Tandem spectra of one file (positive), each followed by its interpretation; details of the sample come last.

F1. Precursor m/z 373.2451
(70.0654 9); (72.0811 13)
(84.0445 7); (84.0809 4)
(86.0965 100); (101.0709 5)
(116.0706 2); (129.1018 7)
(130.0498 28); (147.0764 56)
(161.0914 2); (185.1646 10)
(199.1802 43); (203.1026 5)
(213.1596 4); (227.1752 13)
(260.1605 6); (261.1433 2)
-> [M+H]+ of C17H32N4O5; a weak lead is Ile-Ile-Gln, CCC(C)C(N)C(=O)NC(C(=O)NC(CCC(N)=O)C(=O)O)C(C)CC or something close to it. Class: Polypeptides. RT = 77 s.
Chance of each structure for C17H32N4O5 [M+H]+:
0.12 Ile-Ile-Gln, CCC(C)C(N)C(=O)NC(C(=O)NC(CCC(N)=O)C(=O)O)C(C)CC
0.04 Ile-Leu-Gln, CCC(C)C(N)C(=O)NC(CC(C)C)C(=O)NC(CCC(N)=O)C(=O)O
0.03 Leu-Leu-Gln, CC(C)CC(N)C(=O)NC(CC(C)C)C(=O)NC(CCC(N)=O)C(=O)O
0.81 other

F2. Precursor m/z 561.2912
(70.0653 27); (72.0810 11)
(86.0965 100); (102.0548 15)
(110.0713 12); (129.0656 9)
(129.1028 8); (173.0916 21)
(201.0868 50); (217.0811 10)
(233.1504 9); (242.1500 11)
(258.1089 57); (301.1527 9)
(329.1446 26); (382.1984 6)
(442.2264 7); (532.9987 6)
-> Tentative composition C28H41N4O8+. This ion alone may not settle the call. RT = 66 s

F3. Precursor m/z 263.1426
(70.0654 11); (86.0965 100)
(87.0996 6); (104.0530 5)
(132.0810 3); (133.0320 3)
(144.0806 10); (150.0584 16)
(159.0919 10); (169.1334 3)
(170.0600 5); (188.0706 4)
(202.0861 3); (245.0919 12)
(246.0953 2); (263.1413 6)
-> Likely Leu-met, CSCCC(NC(=O)C(N)CC(C)C)C(=O)O or a close isomer (C11H22N2O3S, [M+H]+). Class: Carboxylic acids and derivatives. RT = 74 s.
Chance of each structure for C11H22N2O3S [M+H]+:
0.39 Leu-met, CSCCC(NC(=O)C(N)CC(C)C)C(=O)O
0.06 H-Ile-Met-OH, CCC(C)C(N)C(=O)NC(CCSC)C(=O)O
0.55 other

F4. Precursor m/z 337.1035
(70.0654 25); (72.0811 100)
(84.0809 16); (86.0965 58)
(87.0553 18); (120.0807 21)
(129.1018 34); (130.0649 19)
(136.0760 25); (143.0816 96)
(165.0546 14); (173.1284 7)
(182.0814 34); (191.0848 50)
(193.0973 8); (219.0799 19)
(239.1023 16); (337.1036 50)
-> By mass alone: 143.0816 C6H11N2O2+, 136.0760 C8H10NO+, 130.0649 C9H8N+, 120.0807 C8H10N+, 87.0553 C3H7N2O+, 86.0965 C5H12N+, 72.0811 C4H10N+, 70.0654 C4H8N+. Often a marker: 136.0760 (tyrosine immonium), 130.0649 (indole methylene), 120.0807 (phenylalanine immonium); isomers are possible. Formula candidates: C15H17N2O7+ 0.15; C16H13N6O3+ 0.08. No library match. RT = 74 s

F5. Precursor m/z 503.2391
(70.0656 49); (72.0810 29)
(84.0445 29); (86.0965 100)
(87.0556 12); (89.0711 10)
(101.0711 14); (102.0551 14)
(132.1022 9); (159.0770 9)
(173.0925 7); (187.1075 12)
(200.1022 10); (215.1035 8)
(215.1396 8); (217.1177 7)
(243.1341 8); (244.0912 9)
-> By mass alone: 102.0551 C4H8NO2+, 101.0711 C4H9N2O+, 89.0711 C3H9N2O+, 87.0556 C3H7N2O+, 86.0965 C5H12N+, 84.0445 C4H6NO+, 72.0810 C4H10N+, 70.0656 C4H8N+. Often a marker: 86.0965 (leucine or isoleucine immonium), 84.0445 (glutamate or glutamine fragment), 70.0656 (proline immonium); isomers are possible. Formula candidates: C26H35N2O8+ 0.12. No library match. RT = 71 s

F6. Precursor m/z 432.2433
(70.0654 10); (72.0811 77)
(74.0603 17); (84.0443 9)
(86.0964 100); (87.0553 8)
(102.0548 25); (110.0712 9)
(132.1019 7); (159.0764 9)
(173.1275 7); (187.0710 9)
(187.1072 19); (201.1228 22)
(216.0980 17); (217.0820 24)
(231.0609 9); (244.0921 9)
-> Likely formula C18H33N5O7 ([M+H]+, ion C18H34N5O7+). A better scan would help confirm this. RT = 74 s

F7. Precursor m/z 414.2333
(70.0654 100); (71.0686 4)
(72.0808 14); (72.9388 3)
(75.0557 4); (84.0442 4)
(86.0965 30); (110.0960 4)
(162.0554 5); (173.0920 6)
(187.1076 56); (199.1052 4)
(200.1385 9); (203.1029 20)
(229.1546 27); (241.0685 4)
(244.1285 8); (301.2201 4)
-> Tentative composition C18H32N5O6+. RT = 73 s

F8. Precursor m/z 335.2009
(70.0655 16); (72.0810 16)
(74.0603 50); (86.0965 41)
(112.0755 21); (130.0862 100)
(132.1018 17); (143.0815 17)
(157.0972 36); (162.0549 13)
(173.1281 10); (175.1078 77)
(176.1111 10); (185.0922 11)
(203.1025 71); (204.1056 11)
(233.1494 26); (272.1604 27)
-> By mass alone: 157.0972 C7H13N2O2+, 143.0815 C6H11N2O2+, 130.0862 C6H12NO2+, 86.0965 C5H12N+, 74.0603 C3H8NO+, 72.0810 C4H10N+, 70.0655 C4H8N+. Often a marker: 86.0965 (leucine or isoleucine immonium), 70.0655 (proline immonium); isomers are possible. No confident formula. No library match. RT = 69 s

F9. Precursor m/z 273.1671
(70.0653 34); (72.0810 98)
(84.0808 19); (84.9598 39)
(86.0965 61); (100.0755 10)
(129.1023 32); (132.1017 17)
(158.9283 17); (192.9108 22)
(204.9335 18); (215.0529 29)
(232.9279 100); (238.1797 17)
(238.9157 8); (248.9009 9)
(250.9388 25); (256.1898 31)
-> By mass alone: 129.1023 C6H13N2O+, 86.0965 C5H12N+, 84.0808 C5H10N+, 72.0810 C4H10N+, 70.0653 C4H8N+. Often a marker: 86.0965 (leucine or isoleucine immonium), 84.0808 (lysine or pipecolate immonium), 70.0653 (proline immonium); isomers are possible. No confident formula. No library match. RT = 78 s

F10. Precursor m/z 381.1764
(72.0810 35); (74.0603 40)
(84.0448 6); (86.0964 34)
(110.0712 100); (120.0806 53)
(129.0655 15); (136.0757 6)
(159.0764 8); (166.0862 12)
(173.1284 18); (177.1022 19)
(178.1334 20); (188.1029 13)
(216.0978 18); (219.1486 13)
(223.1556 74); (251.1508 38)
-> Likely formula C17H24N4O6 ([M+H]+, ion C17H25N4O6+). RT = 76 s

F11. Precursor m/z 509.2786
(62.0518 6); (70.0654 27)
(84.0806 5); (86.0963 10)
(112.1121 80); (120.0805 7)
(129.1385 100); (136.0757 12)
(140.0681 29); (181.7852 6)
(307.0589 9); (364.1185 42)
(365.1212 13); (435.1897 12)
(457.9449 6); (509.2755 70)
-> By mass alone: 136.0757 C8H10NO+, 129.1385 C7H17N2+, 120.0805 C8H10N+, 112.1121 C7H14N+, 86.0963 C5H12N+, 84.0806 C5H10N+, 70.0654 C4H8N+. Often a marker: 70.0654 (proline immonium); isomers are possible. No confident formula. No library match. RT = 65 s

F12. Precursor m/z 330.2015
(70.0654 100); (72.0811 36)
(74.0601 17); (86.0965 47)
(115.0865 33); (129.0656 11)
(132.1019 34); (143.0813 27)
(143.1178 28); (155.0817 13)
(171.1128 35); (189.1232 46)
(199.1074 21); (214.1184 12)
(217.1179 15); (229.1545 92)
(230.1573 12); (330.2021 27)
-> Likely formula C15H27N3O5 ([M+H]+, ion C15H28N3O5+). RT = 74 s.
Chance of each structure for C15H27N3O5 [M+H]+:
0.14 Thr-Pro-Ile, CCC(C)C(NC(=O)C1CCCN1C(=O)C(N)C(C)O)C(=O)O
0.04 Thr-Pro-Leu, CC(C)CC(NC(=O)C1CCCN1C(=O)C(N)C(C)O)C(=O)O
0.82 other

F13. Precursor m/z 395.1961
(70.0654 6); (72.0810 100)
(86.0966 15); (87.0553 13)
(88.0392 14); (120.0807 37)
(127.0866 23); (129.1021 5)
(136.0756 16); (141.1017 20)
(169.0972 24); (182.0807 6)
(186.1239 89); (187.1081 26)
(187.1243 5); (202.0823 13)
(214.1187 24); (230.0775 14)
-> Tentative composition C15H31N4O6S+. This ion alone may not settle the call. RT = 70 s

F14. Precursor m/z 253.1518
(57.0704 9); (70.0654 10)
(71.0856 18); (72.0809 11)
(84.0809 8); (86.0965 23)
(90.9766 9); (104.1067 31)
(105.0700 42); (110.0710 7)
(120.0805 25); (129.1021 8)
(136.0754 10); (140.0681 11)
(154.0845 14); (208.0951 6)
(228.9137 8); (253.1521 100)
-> Losses from the precursor: C2H7N to 208.0951. Likely formula C11H22N2O3 ([M+Na]+, ion C11H22N2NaO3+). Class: Carboxylic acids and derivatives. A better scan would help confirm this. RT = 73 s

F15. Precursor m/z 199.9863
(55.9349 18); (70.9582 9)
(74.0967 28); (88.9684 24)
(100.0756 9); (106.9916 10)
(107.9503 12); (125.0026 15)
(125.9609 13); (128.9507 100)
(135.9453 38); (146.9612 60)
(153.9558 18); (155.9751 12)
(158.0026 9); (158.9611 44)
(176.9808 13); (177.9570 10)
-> Reads as inorganic or metal-containing ion. RT = 72 s

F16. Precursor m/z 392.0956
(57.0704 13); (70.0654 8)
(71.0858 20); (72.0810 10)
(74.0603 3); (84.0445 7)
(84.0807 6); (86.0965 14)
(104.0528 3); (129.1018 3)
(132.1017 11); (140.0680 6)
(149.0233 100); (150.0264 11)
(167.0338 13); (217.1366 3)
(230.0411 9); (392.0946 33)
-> Tentative composition C16H19NNaO9+. This ion alone may not settle the call. RT = 69 s

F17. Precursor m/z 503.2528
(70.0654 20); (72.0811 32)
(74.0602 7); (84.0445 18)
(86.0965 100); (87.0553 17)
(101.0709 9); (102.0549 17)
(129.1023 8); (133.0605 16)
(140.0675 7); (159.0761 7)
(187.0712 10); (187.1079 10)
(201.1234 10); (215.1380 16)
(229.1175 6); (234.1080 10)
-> By mass alone: 129.1023 C6H13N2O+, 102.0549 C4H8NO2+, 101.0709 C4H9N2O+, 87.0553 C3H7N2O+, 86.0965 C5H12N+, 84.0445 C4H6NO+, 72.0811 C4H10N+, 70.0654 C4H8N+. Often a marker: 86.0965 (leucine or isoleucine immonium), 84.0445 (glutamate or glutamine fragment), 70.0654 (proline immonium); isomers are possible. Formula candidates: C30H35N2O5+ 0.41. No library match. RT = 66 s

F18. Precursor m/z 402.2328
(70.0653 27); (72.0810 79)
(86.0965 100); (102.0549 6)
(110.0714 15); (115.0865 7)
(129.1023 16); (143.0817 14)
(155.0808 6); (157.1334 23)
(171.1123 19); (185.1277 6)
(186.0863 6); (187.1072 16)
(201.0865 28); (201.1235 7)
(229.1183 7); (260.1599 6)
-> By mass alone: 129.1023 C6H13N2O+, 115.0865 C5H11N2O+, 102.0549 C4H8NO2+, 86.0965 C5H12N+, 72.0810 C4H10N+, 70.0653 C4H8N+. Often a marker: 86.0965 (leucine or isoleucine immonium), 70.0653 (proline immonium); isomers are possible. No confident formula. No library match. RT = 70 s

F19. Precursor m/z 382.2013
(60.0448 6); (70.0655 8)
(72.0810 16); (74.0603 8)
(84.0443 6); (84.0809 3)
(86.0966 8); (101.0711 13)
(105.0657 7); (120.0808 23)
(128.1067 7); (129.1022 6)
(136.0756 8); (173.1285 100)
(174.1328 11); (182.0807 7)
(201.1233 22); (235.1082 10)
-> By mass alone: 120.0808 C8H10N+, 105.0657 C3H9N2O2+, 101.0711 C4H9N2O+, 86.0966 C5H12N+, 84.0443 C4H6NO+, 74.0603 C3H8NO+, 72.0810 C4H10N+, 70.0655 C4H8N+. Often a marker: 120.0808 (phenylalanine immonium); isomers are possible. No confident formula. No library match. RT = 68 s

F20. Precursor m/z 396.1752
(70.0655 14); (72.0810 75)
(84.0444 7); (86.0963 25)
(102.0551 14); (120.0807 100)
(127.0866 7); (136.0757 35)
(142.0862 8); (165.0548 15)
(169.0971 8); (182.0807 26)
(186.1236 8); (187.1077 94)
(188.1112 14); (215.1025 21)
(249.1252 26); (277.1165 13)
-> [M+H]+ of C18H25N3O7; a weak lead is Asp-Val-Tyr, CC(C)C(NC(=O)C(N)CC(=O)O)C(=O)NC(Cc1ccc(O)cc1)C(=O)O or something close to it. Class: Polypeptides. RT = 75 s.
Chance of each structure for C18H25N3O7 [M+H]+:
0.60 Asp-Val-Tyr, CC(C)C(NC(=O)C(N)CC(=O)O)C(=O)NC(Cc1ccc(O)cc1)C(=O)O
0.06 Val-Asp-Tyr, CC(C)C(N)C(=O)NC(CC(=O)O)C(=O)NC(Cc1ccc(O)cc1)C(=O)O
0.34 other

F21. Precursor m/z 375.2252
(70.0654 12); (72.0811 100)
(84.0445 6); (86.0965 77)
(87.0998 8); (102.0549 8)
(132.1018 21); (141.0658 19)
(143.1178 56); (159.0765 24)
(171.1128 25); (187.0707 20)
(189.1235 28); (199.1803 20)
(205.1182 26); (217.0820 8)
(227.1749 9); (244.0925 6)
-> Tentative composition C16H31N4O6+. A better scan would help confirm this. RT = 73 s

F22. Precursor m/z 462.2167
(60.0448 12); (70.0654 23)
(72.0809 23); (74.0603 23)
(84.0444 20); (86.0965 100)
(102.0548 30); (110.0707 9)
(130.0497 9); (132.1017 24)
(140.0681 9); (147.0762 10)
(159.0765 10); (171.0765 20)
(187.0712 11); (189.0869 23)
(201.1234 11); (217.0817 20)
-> By mass alone: 147.0762 C5H11N2O3+, 102.0548 C4H8NO2+, 86.0965 C5H12N+, 84.0444 C4H6NO+, 74.0603 C3H8NO+, 72.0809 C4H10N+, 70.0654 C4H8N+, 60.0448 C2H6NO+. Often a marker: 86.0965 (leucine or isoleucine immonium), 84.0444 (glutamate or glutamine fragment), 70.0654 (proline immonium); isomers are possible. No confident formula. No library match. RT = 67 s

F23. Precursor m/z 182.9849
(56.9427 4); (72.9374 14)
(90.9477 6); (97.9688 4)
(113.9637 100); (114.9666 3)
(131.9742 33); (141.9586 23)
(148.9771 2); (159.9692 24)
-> Reads as inorganic or metal-containing ion. RT = 67 s

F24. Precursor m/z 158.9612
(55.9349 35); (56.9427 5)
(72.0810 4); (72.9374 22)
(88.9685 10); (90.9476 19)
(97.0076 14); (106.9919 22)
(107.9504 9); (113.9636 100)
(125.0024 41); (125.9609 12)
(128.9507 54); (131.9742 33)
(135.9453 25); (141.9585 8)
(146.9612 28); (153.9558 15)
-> Reads as inorganic or metal-containing ion. RT = 68 s

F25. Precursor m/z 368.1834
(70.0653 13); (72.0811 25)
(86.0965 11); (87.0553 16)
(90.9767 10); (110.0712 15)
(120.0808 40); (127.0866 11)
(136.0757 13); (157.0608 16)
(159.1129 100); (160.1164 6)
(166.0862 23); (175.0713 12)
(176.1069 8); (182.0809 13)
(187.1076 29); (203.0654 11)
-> [M+H]+ of C17H25N3O6; a weak lead is Ser-Val-Tyr, CC(C)C(NC(=O)C(N)CO)C(=O)NC(Cc1ccc(O)cc1)C(=O)O or something close to it. RT = 68 s.
Chance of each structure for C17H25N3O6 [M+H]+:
0.28 Ser-Val-Tyr, CC(C)C(NC(=O)C(N)CO)C(=O)NC(Cc1ccc(O)cc1)C(=O)O
0.05 Val-Ser-Tyr, CC(C)C(N)C(=O)NC(CO)C(=O)NC(Cc1ccc(O)cc1)C(=O)O
0.67 other

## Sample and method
Organism or sample type: Mus musculus
Acquired on: Q Exactive
Preparation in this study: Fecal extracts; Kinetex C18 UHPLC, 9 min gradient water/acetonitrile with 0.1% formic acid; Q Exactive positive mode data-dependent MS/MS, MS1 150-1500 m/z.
Run details: strain: C57BL/6N; material: feces; method: C18 UHPLC, Q Exactive, positive mode
Project: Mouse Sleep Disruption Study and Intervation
Keywords: Sleep Disruption
